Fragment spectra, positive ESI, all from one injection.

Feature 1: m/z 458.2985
• 70.0658  22 = C4H8N+
• 72.0814  40 = C4H10N+
• 84.0450  8 = C4H6NO+
• 84.0813  18 = C5H10N+
• 86.0970  100 = C5H12N+
• 116.0712  9 = C5H10NO2+
• 120.0811  15 = C8H10N+
• 129.1025  10 = C6H13N2O+
• 136.0760  30 = C8H10NO+
• 138.0913  17 = C8H12NO+
• 183.1137  7 = C9H15N2O2+
• 185.1650  8 = C10H21N2O+
• 186.1243  9 = C8H16N3O2+
• 228.1346  28 = C10H18N3O3+
• 299.1034  9
• 304.0815  8
• 317.1131  26
• 321.1078  7
Assignment: Likely formula C21H39N5O6 ([M+H]+, ion C21H40N5O6+). Retention time: 2.7 min.

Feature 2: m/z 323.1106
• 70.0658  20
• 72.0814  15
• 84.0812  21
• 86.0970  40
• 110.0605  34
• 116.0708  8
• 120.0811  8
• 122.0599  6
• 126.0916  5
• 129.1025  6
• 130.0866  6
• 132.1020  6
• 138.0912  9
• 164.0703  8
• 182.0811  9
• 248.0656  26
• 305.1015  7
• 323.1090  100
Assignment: Neutral losses: H2O to 305.1015. Small ions: 130.0866 C6H12NO2+, 120.0811 C8H10N+, 116.0708 C5H10NO2+, 110.0605 C6H8NO+, 86.0970 C5H12N+, 84.0812 C5H10N+, 72.0814 C4H10N+, 70.0658 C4H8N+. Possible markers: 120.0811 (phenylalanine immonium), 86.0970 (leucine or isoleucine immonium), 84.0812 (lysine or pipecolate immonium). Retention time: 2.6 min.

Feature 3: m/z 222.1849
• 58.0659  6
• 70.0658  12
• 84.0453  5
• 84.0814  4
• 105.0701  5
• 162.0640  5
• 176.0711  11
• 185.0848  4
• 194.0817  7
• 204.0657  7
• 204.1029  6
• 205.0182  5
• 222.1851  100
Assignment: Tentative composition C14H24NO+. Retention time: 2.5 min.

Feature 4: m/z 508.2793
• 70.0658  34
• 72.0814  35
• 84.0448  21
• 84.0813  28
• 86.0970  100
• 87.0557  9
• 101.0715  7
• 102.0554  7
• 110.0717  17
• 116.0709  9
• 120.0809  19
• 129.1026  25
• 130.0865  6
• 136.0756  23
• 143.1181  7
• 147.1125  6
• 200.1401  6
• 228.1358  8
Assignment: Formula candidates: C29H38N3O5+, score 0.09. Small ions: 147.1125 C6H15N2O2+, 129.1026 C6H13N2O+, 120.0809 C8H10N+, 116.0709 C5H10NO2+, 102.0554 C4H8NO2+, 101.0715 C4H9N2O+, 87.0557 C3H7N2O+, 86.0970 C5H12N+, 84.0813 C5H10N+, 84.0448 C4H6NO+, 72.0814 C4H10N+, 70.0658 C4H8N+. Possible markers: 120.0809 (phenylalanine immonium), 86.0970 (leucine or isoleucine immonium), 84.0813 (lysine or pipecolate immonium). Retention time: 2.4 min.

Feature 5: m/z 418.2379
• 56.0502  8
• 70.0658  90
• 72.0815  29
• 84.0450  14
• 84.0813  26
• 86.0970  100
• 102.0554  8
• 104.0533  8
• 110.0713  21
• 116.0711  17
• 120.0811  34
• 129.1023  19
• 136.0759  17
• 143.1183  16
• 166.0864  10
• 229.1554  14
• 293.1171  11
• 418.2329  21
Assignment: Small ions: 143.1183 C7H15N2O+, 120.0811 C8H10N+, 116.0711 C5H10NO2+, 102.0554 C4H8NO2+, 86.0970 C5H12N+, 84.0813 C5H10N+, 84.0450 C4H6NO+, 72.0815 C4H10N+, 70.0658 C4H8N+, 56.0502 C3H6N+. Possible markers: 120.0811 (phenylalanine immonium), 86.0970 (leucine or isoleucine immonium), 84.0813 (lysine or pipecolate immonium). Retention time: 2.7 min.

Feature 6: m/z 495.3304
• 70.0658  54 = C4H8N+
• 72.0815  36 = C4H10N+
• 74.0606  20 = C3H8NO+
• 84.0446  12 = C4H6NO+
• 84.0813  40 = C5H10N+
• 86.0970  100 = C5H12N+
• 110.0716  85 = C5H8N3+
• 116.0710  16 = C5H10NO2+
• 120.0809  27 = C8H10N+
• 129.1027  22 = C6H13N2O+
• 136.0754  29 = C8H10NO+
• 138.0664  12 = C6H8N3O+
• 173.1279  14 = C8H17N2O2+
• 178.1337  30 = C10H16N3+
• 223.1553  86
• 251.1504  44 = C12H19N4O2+
• 346.2224  18 = C18H28N5O2+
• 364.2336  11 = C18H30N5O3+
Assignment: Likely formula C24H42N6O5 ([M+H]+, ion C24H43N6O5+). Retention time: 2.6 min.

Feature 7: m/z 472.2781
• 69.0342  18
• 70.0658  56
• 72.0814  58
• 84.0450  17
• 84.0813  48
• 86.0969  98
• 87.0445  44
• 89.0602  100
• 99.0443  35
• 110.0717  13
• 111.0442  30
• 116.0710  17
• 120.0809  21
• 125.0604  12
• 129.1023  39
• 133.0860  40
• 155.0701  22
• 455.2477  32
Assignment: Small ions: 125.0604 C7H9O2+, 120.0809 C8H10N+, 116.0710 C5H10NO2+, 89.0602 C4H9O2+, 87.0445 C4H7O2+, 86.0969 C5H12N+, 84.0813 C5H10N+, 84.0450 C4H6NO+, 72.0814 C4H10N+, 70.0658 C4H8N+, 69.0342 C4H5O+. Possible markers: 120.0809 (phenylalanine immonium), 89.0602 (polyethylene glycol unit), 86.0969 (leucine or isoleucine immonium). Retention time: 2.4 min.

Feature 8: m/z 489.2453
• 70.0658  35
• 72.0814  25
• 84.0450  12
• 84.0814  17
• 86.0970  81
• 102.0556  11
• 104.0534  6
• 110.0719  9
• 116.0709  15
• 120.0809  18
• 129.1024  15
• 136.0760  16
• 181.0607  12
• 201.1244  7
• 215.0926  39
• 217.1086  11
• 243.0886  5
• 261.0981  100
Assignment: Formula candidates: C22H37N2O10+, score 0.09. Small ions: 136.0760 C8H10NO+, 120.0809 C8H10N+, 116.0709 C5H10NO2+, 102.0556 C4H8NO2+, 86.0970 C5H12N+, 84.0814 C5H10N+, 84.0450 C4H6NO+, 72.0814 C4H10N+, 70.0658 C4H8N+. Possible markers: 136.0760 (tyrosine immonium), 120.0809 (phenylalanine immonium), 86.0970 (leucine or isoleucine immonium). Retention time: 2.6 min.

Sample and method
Organism: Homo sapiens
MS platform: Q Exactive
Method: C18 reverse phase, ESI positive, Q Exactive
Time: visit T2
Treatment: anti-inflammatory diet
Extract: methanol-water (1:1)
Material: feces
Clinical group: rheumatoid arthritis
Data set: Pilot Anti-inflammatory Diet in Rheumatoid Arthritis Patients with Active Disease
